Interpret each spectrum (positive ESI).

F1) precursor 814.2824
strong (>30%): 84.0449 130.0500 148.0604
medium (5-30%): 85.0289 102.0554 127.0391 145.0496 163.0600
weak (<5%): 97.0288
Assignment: Fragments with one fitting formula: 130.0500 C5H8NO3+, 127.0391 C6H7O3+, 102.0554 C4H8NO2+, 85.0289 C4H5O2+, 84.0449 C4H6NO+. Commonly read as 84.0449 (glutamate or glutamine fragment), though other structures fit. It comes off at 56 s.

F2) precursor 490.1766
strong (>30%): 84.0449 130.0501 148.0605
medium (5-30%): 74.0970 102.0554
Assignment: Likely magnesium adduct ion: MgC17H30N4O11+. Confidence 0.56. It comes off at 57 s.

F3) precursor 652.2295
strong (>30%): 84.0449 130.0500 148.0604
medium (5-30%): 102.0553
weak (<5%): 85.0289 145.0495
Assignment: Fragments with one fitting formula: 130.0500 C5H8NO3+, 102.0553 C4H8NO2+, 84.0449 C4H6NO+. Commonly read as 84.0449 (glutamate or glutamine fragment), though other structures fit. It comes off at 57 s.

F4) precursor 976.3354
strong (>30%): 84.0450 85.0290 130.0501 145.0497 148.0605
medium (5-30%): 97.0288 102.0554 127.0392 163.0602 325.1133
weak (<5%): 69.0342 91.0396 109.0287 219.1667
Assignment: Fragments with one fitting formula: 145.0497 C6H9O4+, 130.0501 C5H8NO3+, 127.0392 C6H7O3+, 102.0554 C4H8NO2+, 97.0288 C5H5O2+, 85.0290 C4H5O2+, 84.0450 C4H6NO+. Commonly read as 84.0450 (glutamate or glutamine fragment), though other structures fit. It comes off at 59 s.

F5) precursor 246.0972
strong (>30%): 143.0275 152.0707 [C8H10NO2+] 200.0918 [C9H14NO4+] 246.0971 [precursor]
medium (5-30%): 60.0815 [C3H10N+] 67.0423 125.0169 136.0759 [C8H10NO+] 146.0812 [C6H12NO3+] 154.0863 [C8H12NO2+] 182.0813 [C9H12NO3+] 198.0763 [C9H12NO4+] 202.1010 210.0763 [C10H12NO4+]
Assignment: Likely formula C10H15NO6 ([M+H]+, ion C10H16NO6+). Confidence 0.92. It comes off at 59 s.
Chance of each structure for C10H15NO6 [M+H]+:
Mycosporine glycine, COC1=C(NCC(=O)O)CC(O)(CO)CC1=O, p=0.53
not listed, p=0.47

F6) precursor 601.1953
strong (>30%): 439.1427 [C15H28NaO13+] 601.1945 [precursor]
medium (5-30%): 96.9222 217.9434 277.0900 [C9H18NaO8+] 365.1045 527.1560
weak (<5%): 233.9059 245.3009 303.3188
Assignment: Tentative composition C21H38NaO18+. Confidence 0.86. It comes off at 61 s.
Chance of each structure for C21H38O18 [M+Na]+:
OCC(O)COC1OC(CO)C(O)C(OC2OC(CO)C(OC3OC(CO)C(O)C(O)C3O)C(O)C2O)C1O, p=0.06
OCC(O)COC1OC(CO)C(O)C(O)C1OC1OC(CO)C(O)C(O)C1OC1OC(CO)C(O)C(O)C1O, p=0.05
OCC(O)COC1OC(CO)C(O)C(OC2OC(CO)C(O)C(OC3OC(CO)C(O)C(O)C3O)C2O)C1O, p=0.05
OCC(O)COC1OC(CO)C(OC2OC(COC3OC(CO)C(O)C(O)C3O)C(O)C(O)C2O)C(O)C1O (in silico), p=0.03
not listed, p=0.81

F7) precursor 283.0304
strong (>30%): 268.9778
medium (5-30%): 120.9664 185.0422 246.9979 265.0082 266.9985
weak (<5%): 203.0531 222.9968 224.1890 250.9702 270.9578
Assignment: Likely inorganic or metal-containing ion. Confidence 0.80. It comes off at 63 s.

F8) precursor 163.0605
strong (>30%): 85.0290 [C4H5O2+] 149.0449 [C5H9O5+]
medium (5-30%): 55.0186 [C3H3O+] 57.0342 [C3H5O+] 61.0291 [C2H5O2+] 69.0341 [C4H5O+] 73.0289 [C3H5O2+] 81.0339 [C5H5O+] 84.9602 97.0291 [C5H5O2+] 121.0648 127.0391 [C6H7O3+] 135.0805 163.0613 [precursor]
Assignment: Tentative composition C6H11O5+. Confidence 0.83. It comes off at 64 s.

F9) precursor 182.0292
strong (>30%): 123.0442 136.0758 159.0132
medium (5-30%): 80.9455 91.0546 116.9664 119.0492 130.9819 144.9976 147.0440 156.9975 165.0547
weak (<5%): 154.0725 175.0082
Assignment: Likely inorganic or metal-containing ion. A better scan would help confirm this. Confidence 0.78. It comes off at 67 s.

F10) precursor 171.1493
strong (>30%): 72.0450 [C3H6NO+] 89.0714 [C3H9N2O+] 171.1493 [precursor]
medium (5-30%): 55.0549 [C4H7+] 83.0860 [C6H11+]
weak (<5%): 69.0704 81.0341 84.0446 111.0446 129.0294 153.0186
Assignment: Likely formula C9H18N2O ([M+H]+, ion C9H19N2O+). Confidence 0.89. It comes off at 69 s.
Chance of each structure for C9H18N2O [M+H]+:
3-Cyclohexyl-1,1-dimethylurea, CN(C)C(=O)NC1CCCCC1, p=0.28
not listed, p=0.72

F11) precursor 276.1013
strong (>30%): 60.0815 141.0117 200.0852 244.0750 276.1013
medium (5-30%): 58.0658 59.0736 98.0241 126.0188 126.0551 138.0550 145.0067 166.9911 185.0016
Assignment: Losses from the precursor: CH4O to 244.0750. Fragments with one fitting formula: 138.0550 C7H8NO2+, 126.0551 C6H8NO2+, 126.0188 C5H4NO3+, 98.0241 C4H4NO2+, 60.0815 C3H10N+. It comes off at 70 s.

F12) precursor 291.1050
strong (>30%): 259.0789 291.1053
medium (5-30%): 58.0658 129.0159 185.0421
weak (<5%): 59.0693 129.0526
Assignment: Losses from the precursor: CH4O to 259.0789. Fragments with one fitting formula: 58.0658 C3H8N+. Tentative formulas, best first: C10H20NaO8+, score 0.49; C16H19O3S+, score 0.37. It comes off at 70 s.

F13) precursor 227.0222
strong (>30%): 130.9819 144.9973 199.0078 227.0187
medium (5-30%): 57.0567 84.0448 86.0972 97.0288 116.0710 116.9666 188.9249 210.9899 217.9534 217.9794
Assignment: Fragments with one fitting formula: 97.0288 C5H5O2+, 84.0448 C4H6NO+. It comes off at 72 s.

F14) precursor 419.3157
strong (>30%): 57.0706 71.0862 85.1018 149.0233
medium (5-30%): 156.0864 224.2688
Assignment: Fragments with one fitting formula: 149.0233 C8H5O3+, 85.1018 C6H13+, 71.0862 C5H11+. Commonly read as 149.0233 (phthalate), though other structures fit. It comes off at 72 s.

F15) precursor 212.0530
strong (>30%): 137.0461 152.0567 [C4H10NO5+] 180.0517
medium (5-30%): 112.0511 135.0297 [C4H7O5+] 153.0402 163.0244 183.9957 184.0834 212.0530 [precursor]
weak (<5%): 56.9143 110.0352 113.0461
Assignment: Ion formula C7H11NNaO5+; adduct and structure open. Another ion of the same compound would help confirm this. Confidence 0.98. It comes off at 72 s.

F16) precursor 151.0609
strong (>30%): 73.0474 91.0579 [C4H11S+] 151.0609 [precursor]
medium (5-30%): 61.0113 [C2H5S+] 98.9846
weak (<5%): 72.9378 75.0266 93.0373 109.0655 120.9407 122.9845 123.0809 136.0381
Assignment: Tentative composition C6H15S2+. Confidence 0.65. It comes off at 75 s.
Chance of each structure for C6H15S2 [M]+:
CC[S+](CC)CCS (in silico), p=0.20
not listed, p=0.80

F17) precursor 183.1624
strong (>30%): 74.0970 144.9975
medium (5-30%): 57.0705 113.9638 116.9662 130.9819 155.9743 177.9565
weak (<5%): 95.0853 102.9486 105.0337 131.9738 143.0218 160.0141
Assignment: Fragments with one fitting formula: 74.0970 C4H12N+. It comes off at 76 s.

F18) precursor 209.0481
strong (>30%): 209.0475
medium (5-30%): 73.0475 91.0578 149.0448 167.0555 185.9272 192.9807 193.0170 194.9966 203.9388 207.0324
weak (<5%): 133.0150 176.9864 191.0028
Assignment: Likely siloxane background ion. A better scan would help confirm this. Confidence 0.93. It comes off at 78 s.

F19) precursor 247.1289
strong (>30%): 72.0814 [C4H10N+ valine immonium] 84.0449 [C4H6NO+] 118.0865 [C5H12NO2+ from *NC(C(=O)O)C(C)C]
medium (5-30%): 130.0500 [C5H8NO3+ from *C(=O)CCC(N)C(=O)O] 156.1019 [C8H14NO2+] 184.0969 [C9H14NO3+] 230.1022 [C10H16NO5+] 247.1290 [precursor]
weak (<5%): 55.0549 102.0554
Assignment: Likely gamma-glutamylvaline, CC(C)C(NC(=O)CCC(N)C(=O)O)C(=O)O (C10H18N2O5, [M+H]+). Likely class: Carboxylic acids and derivatives. Confidence 0.71. It comes off at 79 s.
Chance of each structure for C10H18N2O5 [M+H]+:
gamma-glutamylvaline, CC(C)C(NC(=O)CCC(N)C(=O)O)C(=O)O, p=0.71
2-amino-5-[[(1S)-1-carboxybutyl]amino]-5-oxopentanoic acid, CCCC(NC(=O)CCC(N)C(=O)O)C(=O)O, p=0.04
not listed, p=0.25

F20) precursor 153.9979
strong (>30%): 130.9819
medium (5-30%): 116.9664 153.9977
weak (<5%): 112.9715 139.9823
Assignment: Likely inorganic or metal-containing ion. Confidence 0.80. It comes off at 80 s.

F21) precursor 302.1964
strong (>30%): 102.0918 [C5H12NO+]
medium (5-30%): 62.0607 [C2H8NO+] 81.0704 [C6H9+] 123.1170 [C9H15+] 302.1959 [precursor]
weak (<5%): 84.0811 128.1071
Assignment: Tentatively CC1(C)CC(OC(=O)CCC(=O)O)CC(C)(C)N1CCO (C15H27NO5, [M+H]+). Confidence 0.65. It comes off at 88 s.
Chance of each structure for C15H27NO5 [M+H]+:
CC1(C)CC(OC(=O)CCC(=O)O)CC(C)(C)N1CCO, p=0.65
CC1(C)CC(O)CC(C)(C)N1CCOC(=O)CCC(=O)O, p=0.05
CCON1C(C)(C)CC(OC(=O)CCC(=O)O)CC1(C)C, p=0.04
CC(O)N1C(C)(C)CC(OC(=O)CCC(=O)O)CC1(C)C, p=0.03
not listed, p=0.23

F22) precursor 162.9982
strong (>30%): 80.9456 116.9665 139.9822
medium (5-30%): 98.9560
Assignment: Likely inorganic or metal-containing ion. Confidence 0.80. It comes off at 91 s.

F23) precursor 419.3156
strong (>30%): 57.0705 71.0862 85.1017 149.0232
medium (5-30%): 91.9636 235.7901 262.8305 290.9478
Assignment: Fragments with one fitting formula: 85.1017 C6H13+, 71.0862 C5H11+, 57.0705 C4H9+. It comes off at 94 s.

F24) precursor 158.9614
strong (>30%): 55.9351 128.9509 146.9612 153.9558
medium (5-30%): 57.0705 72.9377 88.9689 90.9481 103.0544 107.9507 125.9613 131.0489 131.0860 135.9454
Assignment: Likely inorganic or metal-containing ion. Confidence 0.80. It comes off at 98 s.

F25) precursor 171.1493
strong (>30%): 72.0450 [C3H6NO+] 89.0714 [C3H9N2O+] 171.1492 [precursor]
medium (5-30%): 55.0550 [C4H7+] 83.0861 [C6H11+]
weak (<5%): 153.0118
Assignment: Likely formula C9H18N2O ([M+H]+, ion C9H19N2O+). Confidence 0.90. It comes off at 101 s.
Chance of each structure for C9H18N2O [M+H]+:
3-Cyclohexyl-1,1-dimethylurea, CN(C)C(=O)NC1CCCCC1, p=0.28
not listed, p=0.72

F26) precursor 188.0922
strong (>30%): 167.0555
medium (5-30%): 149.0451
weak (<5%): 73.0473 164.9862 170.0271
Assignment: Likely siloxane background ion. Confidence 0.95. It comes off at 104 s.

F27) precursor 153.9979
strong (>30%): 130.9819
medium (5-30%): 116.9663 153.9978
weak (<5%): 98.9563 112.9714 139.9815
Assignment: Likely inorganic or metal-containing ion. Confidence 0.80. It comes off at 108 s.

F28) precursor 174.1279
strong (>30%): 174.1278 [precursor]
medium (5-30%): 57.0705 [C4H9+] 89.9642 117.9587 118.0650 [C8H8N+] 132.0808 [C9H10N+] 145.0885 [C10H11N+•] 159.1042 [C11H13N+•]
weak (<5%): 90.9474 118.9677 123.9681 135.9693 144.0809 [C10H10N+] 158.0963 [C11H12N+]
Assignment: Tentatively 2,2,4-Trimethyl-1,2-dihydroquinoline, CC1=CC(C)(C)Nc2ccccc21 (C12H15N, [M+H]+). Confidence 0.60. It comes off at 109 s.
Chance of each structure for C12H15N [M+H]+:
2,2,4-Trimethyl-1,2-dihydroquinoline, CC1=CC(C)(C)Nc2ccccc21, p=0.60
3-tert-butyl-1H-indole, CC(C)(C)c1c[nH]c2ccccc12, p=0.06
2-tert-butyl-3H-indole, CC(C)(C)C1=Nc2ccccc2C1, p=0.04
not listed, p=0.30

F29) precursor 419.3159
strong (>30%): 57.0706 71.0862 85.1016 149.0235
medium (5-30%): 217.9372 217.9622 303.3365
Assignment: Tentative formulas, best first: C26H43O4+, score 0.79. The first would be C26H42O4 as [M+H]+. If C26H43O4+: assigned ions: 149.0235 C8H5O3+, 85.1016 C6H13+, 71.0862 C5H11+, 57.0706 C4H9+. It comes off at 115 s.

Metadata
Organism or sample type: Stanieria cyanosphaera SAG 33.87
Acquired on: Q Exactive HF
Setting: shaking flask culture
Material: cell pellet
Extract: 80% methanol
Title: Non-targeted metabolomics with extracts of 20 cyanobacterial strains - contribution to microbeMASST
